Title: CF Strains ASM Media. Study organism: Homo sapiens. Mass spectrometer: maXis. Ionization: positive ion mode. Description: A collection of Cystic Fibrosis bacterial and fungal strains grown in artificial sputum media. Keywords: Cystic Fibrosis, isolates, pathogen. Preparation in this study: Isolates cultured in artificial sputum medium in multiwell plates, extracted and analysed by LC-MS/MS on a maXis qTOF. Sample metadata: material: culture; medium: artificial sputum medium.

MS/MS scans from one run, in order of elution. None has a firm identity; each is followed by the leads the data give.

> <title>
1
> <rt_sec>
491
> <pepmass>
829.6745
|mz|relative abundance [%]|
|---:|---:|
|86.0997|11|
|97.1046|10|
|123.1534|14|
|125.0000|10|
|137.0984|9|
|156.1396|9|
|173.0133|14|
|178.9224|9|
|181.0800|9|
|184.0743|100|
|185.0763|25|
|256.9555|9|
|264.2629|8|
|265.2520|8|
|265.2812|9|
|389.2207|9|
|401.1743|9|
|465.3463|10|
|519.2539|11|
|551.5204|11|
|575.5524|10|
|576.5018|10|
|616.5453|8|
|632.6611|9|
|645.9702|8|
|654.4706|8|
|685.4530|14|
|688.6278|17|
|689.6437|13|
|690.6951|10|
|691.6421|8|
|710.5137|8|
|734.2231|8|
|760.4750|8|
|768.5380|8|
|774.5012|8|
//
Tentative composition C47H94N2O7P+. A better scan would help confirm this. Confidence 0.77.

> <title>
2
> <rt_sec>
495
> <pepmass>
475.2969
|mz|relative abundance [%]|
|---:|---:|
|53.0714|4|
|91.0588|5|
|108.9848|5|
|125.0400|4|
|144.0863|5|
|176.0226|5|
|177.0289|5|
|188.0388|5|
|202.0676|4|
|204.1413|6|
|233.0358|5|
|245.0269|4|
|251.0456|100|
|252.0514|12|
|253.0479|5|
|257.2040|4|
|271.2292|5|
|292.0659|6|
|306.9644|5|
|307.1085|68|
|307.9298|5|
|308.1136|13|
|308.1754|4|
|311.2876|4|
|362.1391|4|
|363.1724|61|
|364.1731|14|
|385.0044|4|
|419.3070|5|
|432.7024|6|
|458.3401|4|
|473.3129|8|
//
Assigned ions: 363.1724 C20H28O4P+, 307.1085 C16H20O4P+, 251.0456 C12H12O4P+, 233.0358 C12H10O3P+. Tentatively bis(2,4-ditert-butylphenyl) hydrogen phosphate, CC(C)(C)c1ccc(OP(=O)(O)Oc2ccc(C(C)(C)C)cc2C(C)(C)C)c(C(C)(C)C)c1 (C28H43O4P, [M+H]+). Confidence 0.66.
Ranked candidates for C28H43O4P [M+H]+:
- bis(2,4-ditert-butylphenyl) hydrogen phosphate, CC(C)(C)c1ccc(OP(=O)(O)Oc2ccc(C(C)(C)C)cc2C(C)(C)C)c(C(C)(C)C)c1, p=66%
- something else, p=34%

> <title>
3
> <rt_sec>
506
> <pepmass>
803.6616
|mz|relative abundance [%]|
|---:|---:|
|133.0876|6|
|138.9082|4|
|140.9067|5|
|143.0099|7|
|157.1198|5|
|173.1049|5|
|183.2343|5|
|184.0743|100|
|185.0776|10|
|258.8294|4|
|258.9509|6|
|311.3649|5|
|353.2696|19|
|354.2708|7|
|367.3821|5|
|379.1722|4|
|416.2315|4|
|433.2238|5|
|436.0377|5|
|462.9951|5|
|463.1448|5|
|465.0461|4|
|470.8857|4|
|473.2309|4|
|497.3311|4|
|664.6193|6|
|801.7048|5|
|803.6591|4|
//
Tentative composition C45H92N2O7P+.

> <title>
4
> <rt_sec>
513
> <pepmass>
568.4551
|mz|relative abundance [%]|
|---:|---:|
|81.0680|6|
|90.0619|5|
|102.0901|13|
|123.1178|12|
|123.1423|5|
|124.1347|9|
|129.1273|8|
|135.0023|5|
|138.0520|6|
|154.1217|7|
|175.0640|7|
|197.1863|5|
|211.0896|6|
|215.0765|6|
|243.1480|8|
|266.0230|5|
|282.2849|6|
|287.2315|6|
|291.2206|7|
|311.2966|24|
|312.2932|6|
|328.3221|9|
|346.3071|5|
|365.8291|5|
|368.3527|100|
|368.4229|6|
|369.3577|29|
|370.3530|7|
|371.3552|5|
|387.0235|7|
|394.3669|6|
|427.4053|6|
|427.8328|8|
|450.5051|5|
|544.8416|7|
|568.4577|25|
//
C33H62NO6+; most likely C33H61NO6 as [M+H]+. No structure assigned. A better scan would help confirm this. Confidence 0.80.
Ranked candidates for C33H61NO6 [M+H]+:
- CCCCCCCCCCCCCCCCCC(=O)OCCN1C(C)(C)CC(OC(=O)CCC(=O)O)CC1(C)C (in silico), p=16%
- something else, p=84%

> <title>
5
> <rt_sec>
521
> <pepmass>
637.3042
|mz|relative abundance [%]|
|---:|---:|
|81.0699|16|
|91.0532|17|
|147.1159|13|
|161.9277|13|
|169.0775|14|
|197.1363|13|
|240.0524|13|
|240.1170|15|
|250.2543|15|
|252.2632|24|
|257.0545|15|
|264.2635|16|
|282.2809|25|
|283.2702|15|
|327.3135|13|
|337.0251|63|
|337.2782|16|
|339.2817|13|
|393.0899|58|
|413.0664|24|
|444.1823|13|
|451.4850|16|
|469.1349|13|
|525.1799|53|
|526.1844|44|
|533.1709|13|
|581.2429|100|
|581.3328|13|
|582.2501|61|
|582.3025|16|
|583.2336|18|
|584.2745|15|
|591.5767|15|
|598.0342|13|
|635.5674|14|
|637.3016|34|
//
Precursor loses C4H8 to 581.2429. Fragments with one fitting formula: 81.0699 C6H9+. No confident formula. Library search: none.

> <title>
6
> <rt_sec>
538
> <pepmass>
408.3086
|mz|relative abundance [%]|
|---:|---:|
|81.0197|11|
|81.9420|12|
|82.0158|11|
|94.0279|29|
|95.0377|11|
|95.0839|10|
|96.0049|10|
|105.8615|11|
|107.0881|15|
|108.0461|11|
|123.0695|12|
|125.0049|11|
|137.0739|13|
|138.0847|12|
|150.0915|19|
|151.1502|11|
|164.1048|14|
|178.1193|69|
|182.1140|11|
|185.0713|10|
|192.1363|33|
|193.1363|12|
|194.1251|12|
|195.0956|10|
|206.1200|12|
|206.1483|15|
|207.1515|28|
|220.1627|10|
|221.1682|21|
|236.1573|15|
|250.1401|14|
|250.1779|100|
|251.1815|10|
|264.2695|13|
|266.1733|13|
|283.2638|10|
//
Tentative composition C24H42NO4+. A better scan would help confirm this.

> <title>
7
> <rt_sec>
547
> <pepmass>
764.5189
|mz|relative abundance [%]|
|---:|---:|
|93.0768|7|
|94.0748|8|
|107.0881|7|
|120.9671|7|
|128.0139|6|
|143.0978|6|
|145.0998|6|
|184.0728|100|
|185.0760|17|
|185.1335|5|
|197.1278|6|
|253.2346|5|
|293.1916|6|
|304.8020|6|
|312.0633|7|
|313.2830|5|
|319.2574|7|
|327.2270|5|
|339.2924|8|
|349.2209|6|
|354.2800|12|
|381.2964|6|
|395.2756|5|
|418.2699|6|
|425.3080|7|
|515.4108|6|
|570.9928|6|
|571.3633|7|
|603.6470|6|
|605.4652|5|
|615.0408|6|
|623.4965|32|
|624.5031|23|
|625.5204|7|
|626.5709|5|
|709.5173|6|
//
Precursor loses C2H8NO4P to 623.4965. Tentative composition C43H75NO8P+. Confidence 0.74.

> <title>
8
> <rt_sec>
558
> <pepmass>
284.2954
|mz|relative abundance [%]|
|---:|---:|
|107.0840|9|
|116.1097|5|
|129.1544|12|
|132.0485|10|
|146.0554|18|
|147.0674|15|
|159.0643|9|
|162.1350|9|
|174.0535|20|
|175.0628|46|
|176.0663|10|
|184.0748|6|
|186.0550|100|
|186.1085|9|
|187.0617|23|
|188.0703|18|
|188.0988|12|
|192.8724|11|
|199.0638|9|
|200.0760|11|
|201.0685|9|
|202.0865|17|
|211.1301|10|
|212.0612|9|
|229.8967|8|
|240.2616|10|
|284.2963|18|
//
Tentative composition C18H38NO+. Some main peaks are unassigned, so the spectrum may be mixed.

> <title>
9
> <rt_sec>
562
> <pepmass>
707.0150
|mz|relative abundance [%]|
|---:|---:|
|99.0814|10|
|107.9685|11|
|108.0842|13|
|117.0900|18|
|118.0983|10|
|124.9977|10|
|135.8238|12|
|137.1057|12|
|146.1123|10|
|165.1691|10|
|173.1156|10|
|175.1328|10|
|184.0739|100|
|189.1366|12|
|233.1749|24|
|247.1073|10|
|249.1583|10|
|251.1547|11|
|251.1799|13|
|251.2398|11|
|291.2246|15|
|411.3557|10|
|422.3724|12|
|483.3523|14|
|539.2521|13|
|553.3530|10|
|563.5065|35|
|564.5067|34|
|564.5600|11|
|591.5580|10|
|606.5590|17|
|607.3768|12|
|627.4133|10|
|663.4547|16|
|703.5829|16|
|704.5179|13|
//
Fragments with one fitting formula: 118.0983 C4H12N3O+, 99.0814 C6H11O+. No confident formula. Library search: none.

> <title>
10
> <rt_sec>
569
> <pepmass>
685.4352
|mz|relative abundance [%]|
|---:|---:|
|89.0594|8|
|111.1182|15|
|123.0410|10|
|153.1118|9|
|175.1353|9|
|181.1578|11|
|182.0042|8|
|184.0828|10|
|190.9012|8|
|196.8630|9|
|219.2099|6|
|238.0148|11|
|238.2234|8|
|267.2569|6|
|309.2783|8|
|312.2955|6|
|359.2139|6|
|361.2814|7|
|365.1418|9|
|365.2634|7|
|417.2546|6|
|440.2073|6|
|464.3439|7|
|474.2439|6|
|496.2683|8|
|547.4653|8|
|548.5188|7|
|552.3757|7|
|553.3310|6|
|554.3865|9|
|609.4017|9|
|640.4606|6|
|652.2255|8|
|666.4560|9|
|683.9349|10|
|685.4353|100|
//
Ion formula C42H63NaO4P+; adduct and structure open. This ion alone may not settle the call.

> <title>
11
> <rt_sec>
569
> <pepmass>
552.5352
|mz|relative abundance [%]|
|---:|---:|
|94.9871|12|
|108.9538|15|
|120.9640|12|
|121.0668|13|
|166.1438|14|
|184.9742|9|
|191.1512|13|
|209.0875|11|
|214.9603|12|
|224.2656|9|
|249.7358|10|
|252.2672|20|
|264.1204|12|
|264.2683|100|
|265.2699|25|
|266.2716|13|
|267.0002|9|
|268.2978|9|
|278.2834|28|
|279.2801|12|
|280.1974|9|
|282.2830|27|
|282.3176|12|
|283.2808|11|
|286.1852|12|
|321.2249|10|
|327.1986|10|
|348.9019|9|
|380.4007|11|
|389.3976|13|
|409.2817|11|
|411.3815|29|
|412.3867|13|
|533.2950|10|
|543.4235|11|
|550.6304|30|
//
Probably Cer 35:1;O2, C35H69NO3, as [M+H]+. Some main peaks are unassigned, so the spectrum may be mixed.

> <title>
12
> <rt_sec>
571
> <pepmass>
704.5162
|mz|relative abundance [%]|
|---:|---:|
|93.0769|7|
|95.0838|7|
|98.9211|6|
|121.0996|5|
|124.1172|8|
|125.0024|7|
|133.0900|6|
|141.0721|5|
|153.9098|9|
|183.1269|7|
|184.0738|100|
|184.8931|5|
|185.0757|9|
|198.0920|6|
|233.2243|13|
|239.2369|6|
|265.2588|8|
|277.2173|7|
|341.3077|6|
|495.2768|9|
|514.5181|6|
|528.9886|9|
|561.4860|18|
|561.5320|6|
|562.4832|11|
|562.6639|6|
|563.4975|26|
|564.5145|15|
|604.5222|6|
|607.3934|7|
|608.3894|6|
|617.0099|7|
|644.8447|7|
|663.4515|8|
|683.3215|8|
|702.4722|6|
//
Precursor loses C2H8NO4P to 563.4975. Ion formula C38H75NO8P+; adduct and structure open. A better scan would help confirm this. Confidence 0.91.

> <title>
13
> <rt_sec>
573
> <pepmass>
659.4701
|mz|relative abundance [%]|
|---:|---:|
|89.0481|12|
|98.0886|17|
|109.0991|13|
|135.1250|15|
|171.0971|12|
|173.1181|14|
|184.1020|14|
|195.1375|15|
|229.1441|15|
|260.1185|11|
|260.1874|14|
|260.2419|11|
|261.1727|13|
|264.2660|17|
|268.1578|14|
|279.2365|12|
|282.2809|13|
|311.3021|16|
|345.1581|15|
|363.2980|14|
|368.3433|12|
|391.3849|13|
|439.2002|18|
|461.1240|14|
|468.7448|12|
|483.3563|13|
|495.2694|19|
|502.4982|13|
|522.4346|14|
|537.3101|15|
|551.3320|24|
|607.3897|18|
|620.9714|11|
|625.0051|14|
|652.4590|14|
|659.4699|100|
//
Tentative composition C34H68NaO10+. This ion alone may not settle the call. Some main peaks are unassigned, so the spectrum may be mixed.

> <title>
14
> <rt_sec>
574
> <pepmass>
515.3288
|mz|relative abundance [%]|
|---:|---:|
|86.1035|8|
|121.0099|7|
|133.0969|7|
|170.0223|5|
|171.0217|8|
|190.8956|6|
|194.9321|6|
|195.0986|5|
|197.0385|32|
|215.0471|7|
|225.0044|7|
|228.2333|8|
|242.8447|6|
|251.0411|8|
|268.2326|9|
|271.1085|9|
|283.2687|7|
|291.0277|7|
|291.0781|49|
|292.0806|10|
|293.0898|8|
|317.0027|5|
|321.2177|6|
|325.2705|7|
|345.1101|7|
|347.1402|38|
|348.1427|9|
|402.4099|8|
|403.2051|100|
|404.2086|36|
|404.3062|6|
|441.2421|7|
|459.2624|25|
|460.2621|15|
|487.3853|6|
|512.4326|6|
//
C31H48O4P+; most likely C31H47O4P as [M+H]+. No structure assigned. Confidence 0.84.
Ranked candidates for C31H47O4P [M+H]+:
- CC(=O)CP(=O)(Oc1ccc(C(C)(C)C)cc1C(C)(C)C)Oc1ccc(C(C)(C)C)cc1C(C)(C)C (in silico), p=6%
- CC(C)(C)c1cc2c(c(C(C)(C)C)c1)OP(=O)(O)Oc1c(cc(C(C)(C)C)cc1C(C)(C)C)CCC2, p=6%
- something else, p=88%

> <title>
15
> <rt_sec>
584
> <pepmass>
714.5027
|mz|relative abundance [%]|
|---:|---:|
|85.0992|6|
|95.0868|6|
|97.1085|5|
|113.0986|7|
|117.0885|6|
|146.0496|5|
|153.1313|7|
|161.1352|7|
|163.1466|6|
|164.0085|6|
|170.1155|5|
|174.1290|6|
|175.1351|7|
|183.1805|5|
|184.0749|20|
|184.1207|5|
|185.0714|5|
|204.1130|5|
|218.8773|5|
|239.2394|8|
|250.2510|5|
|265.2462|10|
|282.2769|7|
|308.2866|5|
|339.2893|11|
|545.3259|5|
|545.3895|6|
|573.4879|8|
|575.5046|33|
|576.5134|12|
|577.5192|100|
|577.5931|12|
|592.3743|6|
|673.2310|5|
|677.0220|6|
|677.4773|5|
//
Tentative composition C39H73NO8P+. Confidence 0.57.

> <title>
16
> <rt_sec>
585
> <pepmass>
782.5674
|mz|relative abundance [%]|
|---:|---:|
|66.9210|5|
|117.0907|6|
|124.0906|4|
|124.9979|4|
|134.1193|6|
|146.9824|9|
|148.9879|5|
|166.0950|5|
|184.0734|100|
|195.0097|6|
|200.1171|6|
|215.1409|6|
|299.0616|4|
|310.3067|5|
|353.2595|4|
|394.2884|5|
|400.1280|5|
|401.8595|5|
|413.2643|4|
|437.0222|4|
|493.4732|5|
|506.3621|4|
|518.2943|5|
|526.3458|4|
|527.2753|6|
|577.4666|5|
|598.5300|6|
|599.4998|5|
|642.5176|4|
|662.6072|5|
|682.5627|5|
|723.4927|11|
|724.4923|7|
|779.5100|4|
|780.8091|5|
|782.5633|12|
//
Precursor loses C3H9N to 723.4927. Probably PC 36:4, C44H80NO8P, as [M+H]+. Confidence 0.74.
